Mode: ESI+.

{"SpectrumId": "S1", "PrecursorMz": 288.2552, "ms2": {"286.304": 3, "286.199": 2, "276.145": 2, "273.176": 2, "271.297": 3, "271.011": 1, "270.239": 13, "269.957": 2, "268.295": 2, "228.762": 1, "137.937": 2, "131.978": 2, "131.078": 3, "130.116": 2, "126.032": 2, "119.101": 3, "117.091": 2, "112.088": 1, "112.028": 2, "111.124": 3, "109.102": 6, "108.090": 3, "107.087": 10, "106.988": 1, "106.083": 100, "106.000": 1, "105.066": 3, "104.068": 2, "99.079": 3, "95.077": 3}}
Fragment formulas: 270.239 C16H32NO2+, 109.102 C8H13+. Ion C16H34NO3+, likely [M+H]+ of C16H33NO3; structure open. Some main peaks are unassigned, so the spectrum may be mixed. It comes off at 1182 s.

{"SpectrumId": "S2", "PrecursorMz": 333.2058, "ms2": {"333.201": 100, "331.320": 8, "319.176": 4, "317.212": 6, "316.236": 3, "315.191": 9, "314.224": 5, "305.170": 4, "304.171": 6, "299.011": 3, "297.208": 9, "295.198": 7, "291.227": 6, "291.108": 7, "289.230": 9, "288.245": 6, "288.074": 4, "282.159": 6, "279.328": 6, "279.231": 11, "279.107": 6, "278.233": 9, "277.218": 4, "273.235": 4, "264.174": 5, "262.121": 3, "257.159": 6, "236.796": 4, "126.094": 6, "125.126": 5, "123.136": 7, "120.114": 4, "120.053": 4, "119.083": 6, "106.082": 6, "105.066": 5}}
Precursor loses H2O to 315.191, C2H4 to 305.170. Low-mass fragments fit 120.114 C4H14N3O+. It comes off at 1182 s.

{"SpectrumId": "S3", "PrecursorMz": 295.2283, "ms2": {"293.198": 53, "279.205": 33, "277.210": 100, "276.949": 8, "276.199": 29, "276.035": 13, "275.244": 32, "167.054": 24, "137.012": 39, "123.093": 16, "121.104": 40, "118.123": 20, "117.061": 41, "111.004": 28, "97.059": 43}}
Low-mass fragments fit 118.123 C6H16NO+. It comes off at 1187 s.

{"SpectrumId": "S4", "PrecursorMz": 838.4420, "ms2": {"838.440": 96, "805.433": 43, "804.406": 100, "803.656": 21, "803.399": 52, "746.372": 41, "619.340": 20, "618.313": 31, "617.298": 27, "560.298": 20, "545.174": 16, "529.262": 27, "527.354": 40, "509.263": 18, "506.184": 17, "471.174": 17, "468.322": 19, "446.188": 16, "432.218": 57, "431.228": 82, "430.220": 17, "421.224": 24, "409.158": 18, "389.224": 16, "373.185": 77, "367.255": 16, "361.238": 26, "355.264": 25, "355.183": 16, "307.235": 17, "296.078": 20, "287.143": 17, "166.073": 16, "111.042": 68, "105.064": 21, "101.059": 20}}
Precursor loses H2O + NH3 to 803.399. Low-mass fragments fit 105.064 C3H9N2O2+. It comes off at 1189 s.

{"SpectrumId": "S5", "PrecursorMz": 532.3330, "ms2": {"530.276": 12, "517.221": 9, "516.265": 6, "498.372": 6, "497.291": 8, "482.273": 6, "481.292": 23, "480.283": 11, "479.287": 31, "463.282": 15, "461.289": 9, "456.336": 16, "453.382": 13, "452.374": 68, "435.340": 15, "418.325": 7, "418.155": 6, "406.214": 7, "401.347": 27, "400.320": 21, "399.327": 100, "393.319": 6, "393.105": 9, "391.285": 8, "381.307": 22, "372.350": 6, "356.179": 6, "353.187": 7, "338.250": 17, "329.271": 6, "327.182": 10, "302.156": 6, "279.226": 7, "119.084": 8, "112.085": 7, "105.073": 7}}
Precursor loses SO3 to 452.374. Fragment formulas: 452.374 C27H50NO4+, 399.327 C24H47O2S+. Tentative composition C27H50NO7S+. It comes off at 1191 s.

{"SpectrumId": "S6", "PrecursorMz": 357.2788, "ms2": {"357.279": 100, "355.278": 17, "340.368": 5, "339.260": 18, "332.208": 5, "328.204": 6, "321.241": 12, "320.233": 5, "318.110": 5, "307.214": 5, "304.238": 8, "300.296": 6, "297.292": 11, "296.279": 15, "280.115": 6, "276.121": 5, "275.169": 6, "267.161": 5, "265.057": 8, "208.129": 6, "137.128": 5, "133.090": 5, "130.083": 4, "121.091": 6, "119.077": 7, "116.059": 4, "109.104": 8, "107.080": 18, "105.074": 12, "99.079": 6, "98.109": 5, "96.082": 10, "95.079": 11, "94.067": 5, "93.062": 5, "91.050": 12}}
Low-mass fragments fit 107.080 C3H11N2O2+, 96.082 C6H10N+. It comes off at 1193 s.

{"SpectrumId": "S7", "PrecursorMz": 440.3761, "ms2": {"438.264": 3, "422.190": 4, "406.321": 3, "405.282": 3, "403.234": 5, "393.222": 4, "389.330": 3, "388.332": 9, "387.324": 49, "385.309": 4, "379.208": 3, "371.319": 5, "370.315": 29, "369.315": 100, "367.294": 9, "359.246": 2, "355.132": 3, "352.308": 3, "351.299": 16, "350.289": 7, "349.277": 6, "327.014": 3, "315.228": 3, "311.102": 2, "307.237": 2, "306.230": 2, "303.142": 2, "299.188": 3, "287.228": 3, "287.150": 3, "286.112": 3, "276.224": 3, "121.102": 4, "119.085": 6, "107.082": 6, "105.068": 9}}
Fragments: 387.324 C26H43O2+, 369.315 C26H41O+. Ion C26H50NO4+, likely [M+NH4]+ of C26H46O4; structure open. It comes off at 1196 s.
Candidates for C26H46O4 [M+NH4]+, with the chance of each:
41% CC(CCC(C)(C)O)C1CCC2C3C(O)CC4CC(O)CCC4(C)C3CC(O)C12C
10% CCC(O)CCC(C)C1CCC2C3C(O)CC4CC(O)CCC4(C)C3CC(O)C12C
49% none of these

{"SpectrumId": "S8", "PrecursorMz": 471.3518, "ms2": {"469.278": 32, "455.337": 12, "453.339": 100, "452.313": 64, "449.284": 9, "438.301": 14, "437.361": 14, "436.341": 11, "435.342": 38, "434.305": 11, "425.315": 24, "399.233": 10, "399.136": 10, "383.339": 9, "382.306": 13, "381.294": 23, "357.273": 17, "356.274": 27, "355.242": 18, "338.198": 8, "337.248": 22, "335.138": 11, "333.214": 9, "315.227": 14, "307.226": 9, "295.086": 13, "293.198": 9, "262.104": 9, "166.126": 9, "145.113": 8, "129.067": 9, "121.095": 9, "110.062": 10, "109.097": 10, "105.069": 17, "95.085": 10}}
Precursor loses H2O to 453.339, H2S to 437.361. Low-mass fragments fit 121.095 C4H13N2O2+. It comes off at 1196 s.

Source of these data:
Source: Streptomyces
Acquired on: micrOTOF-Q II
Preparation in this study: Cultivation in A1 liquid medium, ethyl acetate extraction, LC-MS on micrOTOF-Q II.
Study design: Marine bacteria isolated from Brazilian waters were grown in A1 liquid medium and extracted with ethyl acetate. The design compares different isolates against a medium-only control.
Sample: extract: ethyl acetate; strain: BRB-033; material: bacterial culture extract; method: micrOTOF-Q II; medium: A1 liquid medium
Study: Marine Bacteria from Sao / Brazil
Accession: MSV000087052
